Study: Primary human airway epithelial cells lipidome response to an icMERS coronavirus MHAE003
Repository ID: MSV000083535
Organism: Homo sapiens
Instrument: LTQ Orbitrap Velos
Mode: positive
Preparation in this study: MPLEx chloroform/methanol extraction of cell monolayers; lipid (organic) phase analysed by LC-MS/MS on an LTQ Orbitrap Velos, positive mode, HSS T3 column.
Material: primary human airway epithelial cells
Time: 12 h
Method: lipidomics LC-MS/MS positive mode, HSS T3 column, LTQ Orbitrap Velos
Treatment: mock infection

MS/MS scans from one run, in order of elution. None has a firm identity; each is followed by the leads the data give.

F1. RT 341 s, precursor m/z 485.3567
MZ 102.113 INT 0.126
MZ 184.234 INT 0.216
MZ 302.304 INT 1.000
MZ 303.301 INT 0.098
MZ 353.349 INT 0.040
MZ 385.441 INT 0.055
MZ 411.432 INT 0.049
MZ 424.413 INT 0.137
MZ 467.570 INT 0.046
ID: Ion C26H49N2O6+, likely [M+H]+ of C26H48N2O6; structure open. This scan alone may not settle the call.
Assigned peaks: 303.301: C17H39N2O2+; 302.304: C18H40NO2+
Ranked candidates for C26H48N2O6 [M+H]+: 40% CC1(C)CC(OC(=O)CCC(=O)OC2CC(C)(C)N(CCO)C(C)(C)C2)CC(C)(C)N1CCO; 7% CCON1C(C)(C)CC(OC(=O)CCC(=O)OC2CC(C)(C)N(OCC)C(C)(C)C2)CC1(C)C; 53% other

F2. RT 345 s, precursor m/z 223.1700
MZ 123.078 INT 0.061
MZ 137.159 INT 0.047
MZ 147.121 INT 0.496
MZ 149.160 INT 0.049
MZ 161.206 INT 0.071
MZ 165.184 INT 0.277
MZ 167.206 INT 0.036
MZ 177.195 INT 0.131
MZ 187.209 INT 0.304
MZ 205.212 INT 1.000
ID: Tentative composition C14H23O2+. This scan alone may not settle the call. Much of the strong signal is not assigned to this ion.

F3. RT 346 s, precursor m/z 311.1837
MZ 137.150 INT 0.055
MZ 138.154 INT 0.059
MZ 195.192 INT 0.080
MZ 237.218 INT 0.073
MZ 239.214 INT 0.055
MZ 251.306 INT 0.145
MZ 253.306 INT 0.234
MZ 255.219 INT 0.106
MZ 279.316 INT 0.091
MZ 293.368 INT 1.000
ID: Tentative composition C17H27O5+. This scan alone may not settle the call. Much of the strong signal is not assigned to this ion.

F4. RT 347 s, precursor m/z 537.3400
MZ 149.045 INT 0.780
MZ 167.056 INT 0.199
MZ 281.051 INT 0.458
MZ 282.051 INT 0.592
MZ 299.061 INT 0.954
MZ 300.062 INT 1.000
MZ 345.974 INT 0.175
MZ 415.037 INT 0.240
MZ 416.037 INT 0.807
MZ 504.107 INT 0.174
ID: Not annotated.

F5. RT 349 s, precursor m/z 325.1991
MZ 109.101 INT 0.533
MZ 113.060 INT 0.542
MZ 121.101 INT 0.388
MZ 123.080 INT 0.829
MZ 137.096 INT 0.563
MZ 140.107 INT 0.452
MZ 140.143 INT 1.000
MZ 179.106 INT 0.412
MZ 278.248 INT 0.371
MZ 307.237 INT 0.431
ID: Ion formula C18H29O5+; adduct and structure open.
Assigned peaks: 179.106: C11H15O2+; 137.096: C9H13O+; 123.080: C8H11O+; 121.101: C9H13+; 113.060: C6H9O2+; 109.101: C8H13+

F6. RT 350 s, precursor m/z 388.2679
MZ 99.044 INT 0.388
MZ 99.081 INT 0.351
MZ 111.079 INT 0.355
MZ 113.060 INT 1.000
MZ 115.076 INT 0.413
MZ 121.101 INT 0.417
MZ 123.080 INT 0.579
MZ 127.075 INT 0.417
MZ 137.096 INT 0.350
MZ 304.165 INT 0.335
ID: Ranked ion formulas (unconfirmed): C20H38NO6+ 0.48. Low-mass fragments fit 121.101 C9H13+.

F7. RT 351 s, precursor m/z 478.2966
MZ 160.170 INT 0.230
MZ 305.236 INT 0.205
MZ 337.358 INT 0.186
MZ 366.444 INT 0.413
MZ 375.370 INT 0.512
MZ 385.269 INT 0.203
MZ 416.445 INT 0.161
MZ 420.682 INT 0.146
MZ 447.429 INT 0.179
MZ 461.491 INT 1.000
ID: Low-mass fragments fit 160.170 C9H22NO+.

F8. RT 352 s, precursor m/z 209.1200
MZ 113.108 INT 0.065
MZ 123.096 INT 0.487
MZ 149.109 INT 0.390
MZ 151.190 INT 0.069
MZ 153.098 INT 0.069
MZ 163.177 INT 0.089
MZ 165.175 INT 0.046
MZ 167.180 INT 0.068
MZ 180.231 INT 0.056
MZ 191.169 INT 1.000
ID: No annotation.

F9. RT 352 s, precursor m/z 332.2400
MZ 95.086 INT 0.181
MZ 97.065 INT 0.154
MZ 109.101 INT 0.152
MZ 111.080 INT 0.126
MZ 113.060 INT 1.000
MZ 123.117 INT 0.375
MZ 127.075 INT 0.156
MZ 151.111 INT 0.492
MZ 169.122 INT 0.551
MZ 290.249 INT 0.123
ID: Ranked ion formulas (unconfirmed): C17H34NO5+ 0.31. Low-mass fragments fit 123.117 C9H15+, 109.101 C8H13+, 95.086 C7H11+.

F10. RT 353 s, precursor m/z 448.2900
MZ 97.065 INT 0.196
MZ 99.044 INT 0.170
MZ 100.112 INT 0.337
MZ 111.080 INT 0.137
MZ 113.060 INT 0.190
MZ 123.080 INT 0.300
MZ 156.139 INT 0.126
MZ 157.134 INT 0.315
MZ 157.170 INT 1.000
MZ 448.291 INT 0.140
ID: Tentative composition C22H42NO8+. This scan alone may not settle the call.
Assigned peaks: 448.291: precursor; 156.139: C9H18NO+; 123.080: C8H11O+; 113.060: C6H9O2+; 111.080: C7H11O+; 100.112: C6H14N+; 99.044: C5H7O2+; 97.065: C6H9O+

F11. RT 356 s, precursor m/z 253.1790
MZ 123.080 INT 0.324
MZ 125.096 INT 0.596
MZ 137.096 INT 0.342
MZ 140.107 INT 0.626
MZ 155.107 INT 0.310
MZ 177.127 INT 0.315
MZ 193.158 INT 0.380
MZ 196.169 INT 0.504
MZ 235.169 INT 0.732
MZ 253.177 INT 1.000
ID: Neutral losses: H2O to 235.169, C2H4O2 to 193.158.

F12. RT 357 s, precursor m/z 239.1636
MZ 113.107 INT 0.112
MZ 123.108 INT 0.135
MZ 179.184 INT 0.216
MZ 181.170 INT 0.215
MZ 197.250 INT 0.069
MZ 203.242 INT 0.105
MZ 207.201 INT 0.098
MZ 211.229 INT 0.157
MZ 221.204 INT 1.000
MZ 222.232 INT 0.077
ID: Ion formula C14H23O3+; adduct and structure open. This scan alone may not settle the call. Much of the strong signal is not assigned to this ion.

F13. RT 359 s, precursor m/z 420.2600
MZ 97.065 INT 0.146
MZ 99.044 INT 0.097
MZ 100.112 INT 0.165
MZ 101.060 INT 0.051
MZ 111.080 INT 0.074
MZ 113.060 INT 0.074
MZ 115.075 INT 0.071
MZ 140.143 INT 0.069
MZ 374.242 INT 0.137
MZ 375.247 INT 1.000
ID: Low-mass fragments fit 140.143 C9H18N+, 100.112 C6H14N+.

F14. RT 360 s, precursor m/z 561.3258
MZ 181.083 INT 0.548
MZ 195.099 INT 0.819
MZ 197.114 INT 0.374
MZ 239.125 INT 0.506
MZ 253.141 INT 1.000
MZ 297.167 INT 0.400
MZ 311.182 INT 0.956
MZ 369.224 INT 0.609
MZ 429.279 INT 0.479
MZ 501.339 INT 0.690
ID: Tentative composition C26H50NaO11+.
Assigned peaks: 429.279: C21H42NaO7+; 369.224: C18H34NaO6+; 311.182: C15H28NaO5+; 297.167: C14H26NaO5+; 253.141: C12H22NaO4+; 239.125: C11H20NaO4+; 197.114: C9H18NaO3+; 195.099: C9H16NaO3+; 181.083: C8H14NaO3+

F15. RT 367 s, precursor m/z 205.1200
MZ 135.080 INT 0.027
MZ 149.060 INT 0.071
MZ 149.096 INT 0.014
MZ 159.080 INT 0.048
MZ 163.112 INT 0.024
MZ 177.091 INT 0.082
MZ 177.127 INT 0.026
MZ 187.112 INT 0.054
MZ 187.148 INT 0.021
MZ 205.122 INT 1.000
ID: Ion C13H17O2+, likely [M+H]+ of C13H16O2; structure open.
Assigned peaks: 205.122: precursor; 187.112: C13H15O+ (H2O lost); 177.127: C12H17O+ (CO lost); 177.091: C11H13O2+ (C2H4 lost); 163.112: C11H15O+ (C2H2O lost); 159.080: C11H11O+ (C2H6O lost); 149.096: C10H13O+ (C3H4O lost); 149.060: C9H9O2+ (C4H8 lost); 135.080: C9H11O+ (C4H6O lost)

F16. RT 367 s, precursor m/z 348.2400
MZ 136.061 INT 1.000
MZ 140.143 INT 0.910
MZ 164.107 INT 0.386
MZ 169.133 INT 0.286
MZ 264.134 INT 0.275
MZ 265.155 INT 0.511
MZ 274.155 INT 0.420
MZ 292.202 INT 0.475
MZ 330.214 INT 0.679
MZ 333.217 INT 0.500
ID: Low-mass fragments fit 140.143 C9H18N+.

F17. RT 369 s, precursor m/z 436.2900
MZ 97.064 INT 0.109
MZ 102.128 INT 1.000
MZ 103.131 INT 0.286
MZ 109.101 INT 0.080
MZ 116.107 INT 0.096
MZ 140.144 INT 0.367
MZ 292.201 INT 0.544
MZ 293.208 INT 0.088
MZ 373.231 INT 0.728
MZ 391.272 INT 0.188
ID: Low-mass fragments fit 140.144 C9H18N+, 109.101 C8H13+, 102.128 C6H16N+.

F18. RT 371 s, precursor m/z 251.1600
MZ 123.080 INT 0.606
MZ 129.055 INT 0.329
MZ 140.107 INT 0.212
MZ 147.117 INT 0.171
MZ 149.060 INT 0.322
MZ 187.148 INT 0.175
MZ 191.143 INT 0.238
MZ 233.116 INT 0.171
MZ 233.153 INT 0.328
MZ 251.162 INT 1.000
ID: Unassigned.

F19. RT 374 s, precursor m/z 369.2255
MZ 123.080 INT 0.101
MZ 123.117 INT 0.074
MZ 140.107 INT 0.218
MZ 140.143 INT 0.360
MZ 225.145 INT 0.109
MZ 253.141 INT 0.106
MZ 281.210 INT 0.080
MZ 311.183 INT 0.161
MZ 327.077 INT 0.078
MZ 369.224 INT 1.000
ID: Low-mass fragments fit 140.143 C9H18N+, 123.117 C9H15+.

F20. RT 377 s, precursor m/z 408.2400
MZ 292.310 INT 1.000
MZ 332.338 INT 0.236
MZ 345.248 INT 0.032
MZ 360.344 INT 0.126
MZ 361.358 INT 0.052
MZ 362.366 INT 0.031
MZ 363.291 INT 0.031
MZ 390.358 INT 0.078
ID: Tentative composition C22H35ClN3O2+. Much of the strong signal is not assigned to this ion.

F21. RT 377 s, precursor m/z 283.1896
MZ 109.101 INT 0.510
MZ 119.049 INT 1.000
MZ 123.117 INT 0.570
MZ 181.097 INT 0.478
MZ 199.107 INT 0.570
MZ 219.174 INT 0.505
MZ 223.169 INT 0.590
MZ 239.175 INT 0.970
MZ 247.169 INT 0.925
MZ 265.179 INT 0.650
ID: Tentative composition C16H27O4+.
Assigned peaks: 265.179: C16H25O3+ (H2O lost); 247.169: C16H23O2+ (2 H2O lost); 223.169: C14H23O2+ (C2H4O2 lost); 219.174: C15H23O+ (CH2O2 + H2O lost); 123.117: C9H15+; 119.049: C8H7O+; 109.101: C8H13+

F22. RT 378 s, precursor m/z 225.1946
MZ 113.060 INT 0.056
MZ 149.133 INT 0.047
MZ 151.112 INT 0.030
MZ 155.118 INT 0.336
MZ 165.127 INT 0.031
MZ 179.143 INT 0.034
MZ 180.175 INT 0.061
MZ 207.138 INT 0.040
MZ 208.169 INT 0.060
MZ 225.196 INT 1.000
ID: Ion C13H25N2O+, likely [M+H]+ of C13H24N2O; structure open.
Assigned peaks: 225.196: precursor; 208.169: C13H22NO+ (NH3 lost); 180.175: C12H22N+ (CH3NO lost); 179.143: C12H19O+ (CH6N2 lost); 165.127: C11H17O+ (C2H8N2 lost); 155.118: C8H15N2O+ (C5H10 lost); 151.112: C10H15O+ (C3H10N2 lost); 149.133: C11H17+ (C2H8N2O lost)

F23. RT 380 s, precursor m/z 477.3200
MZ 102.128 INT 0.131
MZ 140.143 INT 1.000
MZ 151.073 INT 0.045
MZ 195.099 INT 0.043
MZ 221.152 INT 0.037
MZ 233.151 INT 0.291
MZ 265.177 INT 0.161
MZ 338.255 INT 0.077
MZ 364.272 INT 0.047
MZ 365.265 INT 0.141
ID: Low-mass fragments fit 140.143 C9H18N+, 102.128 C6H16N+.

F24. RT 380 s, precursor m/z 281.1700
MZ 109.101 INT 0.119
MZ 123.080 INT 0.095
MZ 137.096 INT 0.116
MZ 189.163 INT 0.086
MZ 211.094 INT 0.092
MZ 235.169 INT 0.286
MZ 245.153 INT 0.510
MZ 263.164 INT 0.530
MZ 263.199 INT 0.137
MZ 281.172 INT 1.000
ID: Low-mass fragments fit 109.101 C8H13+.

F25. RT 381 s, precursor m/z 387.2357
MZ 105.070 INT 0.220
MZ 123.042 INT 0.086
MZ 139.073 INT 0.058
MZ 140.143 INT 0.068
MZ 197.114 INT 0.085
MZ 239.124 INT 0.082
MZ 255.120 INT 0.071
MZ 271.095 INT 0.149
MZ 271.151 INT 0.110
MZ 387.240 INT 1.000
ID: Low-mass fragments fit 140.143 C9H18N+, 105.070 C8H9+.

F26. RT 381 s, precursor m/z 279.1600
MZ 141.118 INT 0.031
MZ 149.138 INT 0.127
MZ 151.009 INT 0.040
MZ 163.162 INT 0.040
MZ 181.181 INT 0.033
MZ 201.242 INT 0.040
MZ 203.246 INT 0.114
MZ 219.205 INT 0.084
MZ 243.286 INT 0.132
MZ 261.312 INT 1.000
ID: Ion formula C16H23O4+; adduct and structure open. This scan alone may not settle the call. Much of the strong signal is not assigned to this ion.

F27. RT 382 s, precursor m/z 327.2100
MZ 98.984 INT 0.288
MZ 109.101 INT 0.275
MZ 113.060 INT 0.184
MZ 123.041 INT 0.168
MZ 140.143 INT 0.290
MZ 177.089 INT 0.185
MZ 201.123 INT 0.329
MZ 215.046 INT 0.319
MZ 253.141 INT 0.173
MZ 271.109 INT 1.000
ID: Low-mass fragments fit 140.143 C9H18N+, 109.101 C8H13+.

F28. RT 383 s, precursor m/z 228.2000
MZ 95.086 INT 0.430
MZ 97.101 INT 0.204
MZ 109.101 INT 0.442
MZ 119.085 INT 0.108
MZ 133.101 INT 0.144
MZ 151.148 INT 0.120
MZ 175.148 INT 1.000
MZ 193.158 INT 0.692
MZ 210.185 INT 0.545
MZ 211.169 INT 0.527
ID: Not annotated.

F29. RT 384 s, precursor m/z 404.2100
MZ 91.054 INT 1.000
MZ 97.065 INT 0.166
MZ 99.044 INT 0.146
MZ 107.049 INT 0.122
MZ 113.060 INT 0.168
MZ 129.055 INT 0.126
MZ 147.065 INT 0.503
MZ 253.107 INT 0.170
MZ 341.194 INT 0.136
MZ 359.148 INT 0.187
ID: Ranked ion formulas (unconfirmed): C19H34NO6S+ 0.09. Low-mass fragments fit 91.054 C7H7+. Commonly read as 91.054 (benzyl or tropylium), though other structures fit.

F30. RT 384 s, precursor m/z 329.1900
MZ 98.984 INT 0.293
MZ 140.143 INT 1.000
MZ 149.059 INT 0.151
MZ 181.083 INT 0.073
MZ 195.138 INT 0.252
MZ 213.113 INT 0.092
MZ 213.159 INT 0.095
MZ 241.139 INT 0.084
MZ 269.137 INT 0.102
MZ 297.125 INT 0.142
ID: Low-mass fragments fit 140.143 C9H18N+.
